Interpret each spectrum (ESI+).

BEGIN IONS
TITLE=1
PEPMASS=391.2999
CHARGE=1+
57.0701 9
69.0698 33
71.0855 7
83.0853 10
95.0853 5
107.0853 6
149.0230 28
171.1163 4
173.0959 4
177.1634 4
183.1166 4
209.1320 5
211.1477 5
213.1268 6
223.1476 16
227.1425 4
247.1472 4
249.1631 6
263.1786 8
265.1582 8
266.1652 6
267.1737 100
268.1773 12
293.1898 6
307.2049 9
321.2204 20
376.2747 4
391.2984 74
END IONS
Ion formula probably C28H39O+. Another ion of the same compound would help confirm this. (p = 0.55). Retention time: 7.7 min.
Peak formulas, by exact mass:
57.0701 C4H9+
69.0698 C5H9+
71.0855 C5H11+
83.0853 C6H11+
95.0853 C7H11+
107.0853 C8H11+
173.0959 C12H13O+
177.1634 C13H21+
209.1320 C16H17+
211.1477 C16H19+
213.1268 C15H17O+
223.1476 C17H19+
227.1425 C16H19O+
247.1472 C19H19+
249.1631 C19H21+
263.1786 C20H23+
265.1582 C19H21O+
267.1737 C19H23O+
293.1898 C21H25O+ (loss of C7H14)
307.2049 C22H27O+ (loss of C6H12)
321.2204 C23H29O+ (loss of C5H10)
391.2984 precursor

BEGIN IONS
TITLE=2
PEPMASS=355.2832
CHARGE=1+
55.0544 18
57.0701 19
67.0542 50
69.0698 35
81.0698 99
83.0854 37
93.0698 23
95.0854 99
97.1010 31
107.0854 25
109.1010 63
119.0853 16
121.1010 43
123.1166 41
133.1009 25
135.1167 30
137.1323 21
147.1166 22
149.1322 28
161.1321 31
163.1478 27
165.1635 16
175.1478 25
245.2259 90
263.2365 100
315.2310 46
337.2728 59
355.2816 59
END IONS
C21H39O4+; most likely C21H38O4 as [M+H]+. No structure assigned. (p = 0.97). Retention time: 7.7 min.
Peak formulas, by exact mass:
55.0544 C4H7+
57.0701 C4H9+
67.0542 C5H7+
69.0698 C5H9+
81.0698 C6H9+
83.0854 C6H11+
93.0698 C7H9+
95.0854 C7H11+
97.1010 C7H13+
107.0854 C8H11+
109.1010 C8H13+
119.0853 C9H11+
123.1166 C9H15+
133.1009 C10H13+
135.1167 C10H15+
137.1323 C10H17+
147.1166 C11H15+
149.1322 C11H17+
161.1321 C12H17+
163.1478 C12H19+
165.1635 C12H21+
175.1478 C13H19+
245.2259 C18H29+
263.2365 C18H31O+ (loss of C3H8O3)
337.2728 C21H37O3+ (loss of H2O)
355.2816 precursor

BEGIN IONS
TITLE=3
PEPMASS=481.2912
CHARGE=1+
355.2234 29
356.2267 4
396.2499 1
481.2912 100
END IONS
C28H42NaO5+; most likely C28H42O5 as [M+Na]+. No structure assigned. Class: Prenol lipids. (p = 0.84). Retention time: 7.7 min.
Peak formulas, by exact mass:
355.2234 C21H32NaO3+
481.2912 precursor
Possible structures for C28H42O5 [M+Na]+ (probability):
Chaxine B, CC(C)C(C)C=CC(C)C1CCC2C(=CC(=O)OC3(C)CCC(O)CC3=O)C(=O)CCC21C (30%)
CC(C)C(C)C=CC(C)C1CCC2C(=CC(=O)OC3CCC(C)(O)C(=O)C3)C(=O)CCC21C (5%)
none of these (65%)

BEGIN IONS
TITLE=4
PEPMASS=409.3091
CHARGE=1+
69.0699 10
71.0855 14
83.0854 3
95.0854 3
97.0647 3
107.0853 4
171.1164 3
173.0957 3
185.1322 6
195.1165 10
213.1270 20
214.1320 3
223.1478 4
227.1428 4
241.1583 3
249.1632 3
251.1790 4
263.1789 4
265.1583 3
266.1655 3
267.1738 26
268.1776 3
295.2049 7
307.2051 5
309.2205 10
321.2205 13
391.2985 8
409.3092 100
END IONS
Ion formula probably C28H41O2+. This scan alone may not settle the call. (p = 0.79). Retention time: 7.7 min.
Peak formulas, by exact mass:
69.0699 C5H9+
71.0855 C5H11+
83.0854 C6H11+
95.0854 C7H11+
97.0647 C6H9O+
107.0853 C8H11+
171.1164 C13H15+
173.0957 C12H13O+
185.1322 C14H17+
195.1165 C15H15+
213.1270 C15H17O+
223.1478 C17H19+
227.1428 C16H19O+
241.1583 C17H21O+
249.1632 C19H21+
251.1790 C19H23+
263.1789 C20H23+
265.1583 C19H21O+
266.1655 C19H22O+•
267.1738 C19H23O+
295.2049 C21H27O+
307.2051 C22H27O+
309.2205 C22H29O+
321.2205 C23H29O+ (loss of C5H12O)
391.2985 C28H39O+ (loss of H2O)
409.3092 precursor

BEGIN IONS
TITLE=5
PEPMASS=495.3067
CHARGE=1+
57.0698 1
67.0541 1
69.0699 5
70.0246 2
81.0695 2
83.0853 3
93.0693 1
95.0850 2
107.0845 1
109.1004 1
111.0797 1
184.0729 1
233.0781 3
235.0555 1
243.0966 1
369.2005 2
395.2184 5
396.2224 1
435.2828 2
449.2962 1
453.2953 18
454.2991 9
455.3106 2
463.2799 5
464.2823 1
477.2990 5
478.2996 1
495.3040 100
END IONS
Losses from the precursor: CH4O to 463.2799, C2H2O to 453.2953. Fragments with one fitting formula: 109.1004 C8H13+, 95.0850 C7H11+, 83.0853 C6H11+, 81.0695 C6H9+, 69.0699 C5H9+, 67.0541 C5H7+, 57.0698 C4H9+. Formula: undetermined. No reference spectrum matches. Retention time: 7.8 min.

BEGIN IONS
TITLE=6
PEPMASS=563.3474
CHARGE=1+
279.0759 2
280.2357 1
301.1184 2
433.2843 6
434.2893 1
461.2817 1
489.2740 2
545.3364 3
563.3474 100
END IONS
C29H52N2NaO5S+; most likely C29H52N2O5S as [M+Na]+. No structure assigned. (p = 0.87). Retention time: 7.8 min.
Peak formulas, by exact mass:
433.2843 C23H42N2NaO2S+
461.2817 C26H41N2O3S+
489.2740 C25H42N2NaO4S+ (loss of C4H10O)
545.3364 C29H50N2NaO4S+ (loss of H2O)
563.3474 precursor
Possible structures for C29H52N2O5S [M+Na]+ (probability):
CCCCCC=CCC=CCCCCCCCC(=O)SCCNC(=O)CCNC(=O)C(O)C(C)(C)CO (in silico) (21%)
none of these (79%)

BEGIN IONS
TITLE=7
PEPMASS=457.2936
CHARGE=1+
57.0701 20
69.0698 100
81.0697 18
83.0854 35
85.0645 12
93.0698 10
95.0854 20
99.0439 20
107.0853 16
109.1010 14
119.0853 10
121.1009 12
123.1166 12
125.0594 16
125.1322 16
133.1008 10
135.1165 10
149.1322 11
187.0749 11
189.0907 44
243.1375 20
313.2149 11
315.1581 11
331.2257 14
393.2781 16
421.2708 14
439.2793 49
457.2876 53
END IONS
Losses from the precursor: CH2O2 + H2O to 393.2781. Fragments with one fitting formula: 149.1322 C11H17+, 135.1165 C10H15+, 133.1008 C10H13+, 125.1322 C9H17+, 125.0594 C7H9O2+, 123.1166 C9H15+, 119.0853 C9H11+, 109.1010 C8H13+, 107.0853 C8H11+, 99.0439 C5H7O2+, 95.0854 C7H11+, 93.0698 C7H9+, 85.0645 C5H9O+, 83.0854 C6H11+, 81.0697 C6H9+, 69.0698 C5H9+, 57.0701 C4H9+. Formula: undetermined. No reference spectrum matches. Retention time: 7.8 min.

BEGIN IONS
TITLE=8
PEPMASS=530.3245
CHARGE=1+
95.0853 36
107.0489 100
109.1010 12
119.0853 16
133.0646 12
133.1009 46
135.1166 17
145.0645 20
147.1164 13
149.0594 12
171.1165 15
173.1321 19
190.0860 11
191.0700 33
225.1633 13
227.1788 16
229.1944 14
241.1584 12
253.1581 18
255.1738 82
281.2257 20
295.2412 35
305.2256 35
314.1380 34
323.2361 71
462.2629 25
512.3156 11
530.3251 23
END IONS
C34H44NO4+; most likely C34H43NO4 as [M+H]+. No structure assigned. (p = 0.80). Retention time: 7.8 min.
Peak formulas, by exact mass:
95.0853 C7H11+
107.0489 C7H7O+
109.1010 C8H13+
119.0853 C9H11+
133.0646 C9H9O+
133.1009 C10H13+
135.1166 C10H15+
145.0645 C10H9O+
147.1164 C11H15+
149.0594 C9H9O2+
171.1165 C13H15+
173.1321 C13H17+
190.0860 C11H12NO2+
191.0700 C11H11O3+
225.1633 C17H21+
227.1788 C17H23+
229.1944 C17H25+
241.1584 C17H21O+
253.1581 C18H21O+
255.1738 C18H23O+
281.2257 C21H29+
295.2412 C22H31+
305.2256 C23H29+
314.1380 C18H20NO4+
323.2361 C23H31O+
462.2629 C29H36NO4+ (loss of C5H8)
512.3156 C34H42NO3+ (loss of H2O)
530.3251 precursor

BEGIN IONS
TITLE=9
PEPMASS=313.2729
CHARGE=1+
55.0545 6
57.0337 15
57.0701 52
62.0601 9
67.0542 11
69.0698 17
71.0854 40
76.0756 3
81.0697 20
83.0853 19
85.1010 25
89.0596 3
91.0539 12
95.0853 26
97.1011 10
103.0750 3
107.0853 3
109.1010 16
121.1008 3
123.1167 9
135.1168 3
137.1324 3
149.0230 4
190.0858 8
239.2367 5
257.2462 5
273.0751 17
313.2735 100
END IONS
A weak lead: MG 16:0, C19H38O4, [M+H-H2O]+. (p = 0.69). Retention time: 7.8 min.
Peak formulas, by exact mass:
55.0545 C4H7+
57.0337 C3H5O+
57.0701 C4H9+
67.0542 C5H7+
69.0698 C5H9+
71.0854 C5H11+
81.0697 C6H9+
83.0853 C6H11+
85.1010 C6H13+
91.0539 C7H7+
95.0853 C7H11+
97.1011 C7H13+
103.0750 C5H11O2+
107.0853 C8H11+
109.1010 C8H13+
123.1167 C9H15+
135.1168 C10H15+
137.1324 C10H17+
239.2367 C16H31O+ (loss of C3H6O2)
257.2462 C16H33O2+ (loss of C3H4O)
313.2735 precursor

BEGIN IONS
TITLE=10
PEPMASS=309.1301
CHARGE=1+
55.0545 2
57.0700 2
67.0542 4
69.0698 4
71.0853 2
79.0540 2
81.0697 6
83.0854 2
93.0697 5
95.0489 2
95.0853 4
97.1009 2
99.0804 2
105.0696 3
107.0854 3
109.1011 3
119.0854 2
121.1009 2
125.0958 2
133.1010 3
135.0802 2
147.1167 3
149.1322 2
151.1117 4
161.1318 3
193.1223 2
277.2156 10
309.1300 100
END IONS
Ion formula probably C14H22NaO6+. This scan alone may not settle the call. (p = 0.73). Retention time: 7.8 min.
Peak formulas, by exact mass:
55.0545 C4H7+
57.0700 C4H9+
67.0542 C5H7+
69.0698 C5H9+
71.0853 C5H11+
79.0540 C6H7+
81.0697 C6H9+
83.0854 C6H11+
93.0697 C7H9+
95.0489 C6H7O+
95.0853 C7H11+
97.1009 C7H13+
99.0804 C6H11O+
105.0696 C8H9+
107.0854 C8H11+
109.1011 C8H13+
119.0854 C9H11+
125.0958 C8H13O+
133.1010 C10H13+
135.0802 C9H11O+
147.1167 C11H15+
149.1322 C11H17+
151.1117 C10H15O+
161.1318 C12H17+
193.1223 C12H17O2+
309.1300 precursor

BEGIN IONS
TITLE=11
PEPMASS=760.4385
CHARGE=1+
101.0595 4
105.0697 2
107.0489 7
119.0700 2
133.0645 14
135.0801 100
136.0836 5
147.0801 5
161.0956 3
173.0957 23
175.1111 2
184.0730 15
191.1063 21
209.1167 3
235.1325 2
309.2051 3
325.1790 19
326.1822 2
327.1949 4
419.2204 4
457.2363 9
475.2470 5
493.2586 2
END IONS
Fragments with one fitting formula: 135.0801 C9H11O+, 107.0489 C7H7O+. Formula: undetermined. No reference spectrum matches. Retention time: 7.9 min.

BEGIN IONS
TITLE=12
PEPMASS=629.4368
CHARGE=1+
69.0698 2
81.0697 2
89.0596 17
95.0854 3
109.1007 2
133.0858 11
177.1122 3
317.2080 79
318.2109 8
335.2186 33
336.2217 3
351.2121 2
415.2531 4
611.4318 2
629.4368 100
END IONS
C36H62NaO7+; most likely C36H62O7 as [M+Na]+. No structure assigned. Class: Fatty Acyls. This scan alone may not settle the call. (p = 0.80). Retention time: 7.9 min.
Peak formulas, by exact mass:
317.2080 C18H30NaO3+
335.2186 C18H32NaO4+
629.4368 precursor

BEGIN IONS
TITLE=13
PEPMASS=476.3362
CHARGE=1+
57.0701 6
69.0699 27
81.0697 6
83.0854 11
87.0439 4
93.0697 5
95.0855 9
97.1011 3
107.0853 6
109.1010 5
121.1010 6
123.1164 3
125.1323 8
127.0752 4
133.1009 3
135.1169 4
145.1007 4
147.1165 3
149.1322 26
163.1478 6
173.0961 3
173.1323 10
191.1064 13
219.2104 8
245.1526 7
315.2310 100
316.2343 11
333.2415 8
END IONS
Ion formula probably C28H46NO5+. Class: Prenol lipids. (p = 0.89). Retention time: 7.9 min.
Peak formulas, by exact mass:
57.0701 C4H9+
69.0699 C5H9+
81.0697 C6H9+
83.0854 C6H11+
87.0439 C4H7O2+
93.0697 C7H9+
95.0855 C7H11+
107.0853 C8H11+
109.1010 C8H13+
125.1323 C9H17+
127.0752 C7H11O2+
135.1169 C10H15+
149.1322 C11H17+
163.1478 C12H19+
173.1323 C13H17+
191.1064 C12H15O2+
219.2104 C16H27+
245.1526 C16H21O2+
315.2310 C21H31O2+
333.2415 C21H33O3+

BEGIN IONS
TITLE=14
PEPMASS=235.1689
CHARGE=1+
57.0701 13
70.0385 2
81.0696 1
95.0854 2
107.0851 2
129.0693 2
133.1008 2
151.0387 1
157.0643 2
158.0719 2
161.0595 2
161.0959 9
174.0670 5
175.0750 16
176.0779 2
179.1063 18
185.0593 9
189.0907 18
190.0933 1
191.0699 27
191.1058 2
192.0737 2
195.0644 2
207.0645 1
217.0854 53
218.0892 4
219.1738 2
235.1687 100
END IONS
The ion is C15H23O2+. This scan alone may not settle the call. Retention time: 8.0 min.

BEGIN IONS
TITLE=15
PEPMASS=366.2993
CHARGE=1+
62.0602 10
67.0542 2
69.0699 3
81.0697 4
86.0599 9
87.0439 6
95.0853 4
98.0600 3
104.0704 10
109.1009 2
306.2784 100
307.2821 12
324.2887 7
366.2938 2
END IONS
C22H40NO3+; most likely C22H39NO3 as [M+H]+. No structure assigned. Class: Fatty Acyls. (p = 0.84). Retention time: 8.0 min.
Peak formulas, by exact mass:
62.0602 C2H8NO+
81.0697 C6H9+
86.0599 C4H8NO+
87.0439 C4H7O2+
104.0704 C4H10NO2+
306.2784 C20H36NO+ (loss of C2H4O2)
324.2887 C20H38NO2+ (loss of C2H2O)
Possible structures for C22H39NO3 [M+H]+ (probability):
CCCCCC=CCC=CCCCCCCCC(=O)NCCOC(C)=O (in silico) (22%)
none of these (78%)

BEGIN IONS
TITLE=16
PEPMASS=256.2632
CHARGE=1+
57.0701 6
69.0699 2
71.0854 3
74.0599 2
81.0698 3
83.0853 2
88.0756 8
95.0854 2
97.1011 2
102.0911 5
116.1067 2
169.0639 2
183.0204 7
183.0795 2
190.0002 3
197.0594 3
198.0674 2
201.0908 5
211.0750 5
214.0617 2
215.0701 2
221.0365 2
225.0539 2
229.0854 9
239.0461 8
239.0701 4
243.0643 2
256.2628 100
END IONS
The ion is C16H34NO+. This scan alone may not settle the call. Retention time: 8.0 min.

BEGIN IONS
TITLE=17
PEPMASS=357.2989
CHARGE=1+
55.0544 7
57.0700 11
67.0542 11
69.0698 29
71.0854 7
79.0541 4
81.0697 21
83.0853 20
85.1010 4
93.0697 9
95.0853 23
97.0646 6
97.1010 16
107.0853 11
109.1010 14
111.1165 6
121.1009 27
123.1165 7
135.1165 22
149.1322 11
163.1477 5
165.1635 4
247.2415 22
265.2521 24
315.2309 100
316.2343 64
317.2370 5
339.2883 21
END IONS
The ion is C21H41O4+. Class: Glycerolipids. (p = 1.00). Retention time: 8.0 min.
Peak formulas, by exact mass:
55.0544 C4H7+
57.0700 C4H9+
67.0542 C5H7+
69.0698 C5H9+
71.0854 C5H11+
81.0697 C6H9+
83.0853 C6H11+
85.1010 C6H13+
93.0697 C7H9+
95.0853 C7H11+
97.0646 C6H9O+
97.1010 C7H13+
107.0853 C8H11+
109.1010 C8H13+
111.1165 C8H15+
123.1165 C9H15+
135.1165 C10H15+
149.1322 C11H17+
163.1477 C12H19+
247.2415 C18H31+
265.2521 C18H33O+ (loss of C3H8O3)
339.2883 C21H39O3+ (loss of H2O)

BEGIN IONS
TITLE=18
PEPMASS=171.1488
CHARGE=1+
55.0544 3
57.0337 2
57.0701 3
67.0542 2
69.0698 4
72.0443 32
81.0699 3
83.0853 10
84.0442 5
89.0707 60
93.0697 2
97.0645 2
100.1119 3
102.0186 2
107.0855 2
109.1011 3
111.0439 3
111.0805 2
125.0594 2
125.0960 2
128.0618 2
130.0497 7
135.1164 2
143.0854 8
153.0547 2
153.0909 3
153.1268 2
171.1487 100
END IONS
Tentatively 3-Cyclohexyl-1,1-dimethylurea, CN(C)C(=O)NC1CCCCC1 (C9H18N2O, [M+H]+). (p = 0.62). Retention time: 8.0 min.
Peak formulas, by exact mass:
55.0544 C4H7+
57.0701 C4H9+
69.0698 C5H9+
72.0443 C3H6NO+ (loss of C6H13N)
81.0699 C6H9+ (loss of C3H10N2O)
83.0853 C6H11+ (loss of C3H8N2O)
84.0442 C4H6NO+ (loss of C5H13N)
89.0707 C3H9N2O+ (loss of C6H10)
100.1119 C6H14N+ (loss of C3H5NO)
109.1011 C8H13+ (loss of CH6N2O)
171.1487 precursor
Possible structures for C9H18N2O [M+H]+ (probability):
3-Cyclohexyl-1,1-dimethylurea, CN(C)C(=O)NC1CCCCC1 (62%)
none of these (38%)

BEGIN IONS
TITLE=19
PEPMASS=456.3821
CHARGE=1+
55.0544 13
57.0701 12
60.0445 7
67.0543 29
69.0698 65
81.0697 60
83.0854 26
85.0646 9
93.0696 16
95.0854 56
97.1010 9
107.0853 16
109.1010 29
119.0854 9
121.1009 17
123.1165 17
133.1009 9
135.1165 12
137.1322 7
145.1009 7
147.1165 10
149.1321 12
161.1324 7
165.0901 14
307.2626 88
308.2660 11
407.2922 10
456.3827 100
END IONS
Ion formula probably C30H50NO2+. (p = 0.78). Retention time: 8.0 min.
Peak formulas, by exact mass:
55.0544 C4H7+
57.0701 C4H9+
60.0445 C2H6NO+
67.0543 C5H7+
69.0698 C5H9+
81.0697 C6H9+
83.0854 C6H11+
85.0646 C5H9O+
93.0696 C7H9+
95.0854 C7H11+
97.1010 C7H13+
107.0853 C8H11+
109.1010 C8H13+
119.0854 C9H11+
123.1165 C9H15+
133.1009 C10H13+
135.1165 C10H15+
137.1322 C10H17+
145.1009 C11H13+
147.1165 C11H15+
149.1321 C11H17+
161.1324 C12H17+
165.0901 C10H13O2+
307.2626 C20H35O2+
456.3827 precursor

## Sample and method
Sample origin: Alternaria
Mass spectrometer: Q Exactive
Extract: ethyl acetate
Material: fungal culture extract
Time: 3 weeks
Method: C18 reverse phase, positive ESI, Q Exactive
Title: Chemical and Genetic Fungal Diversity
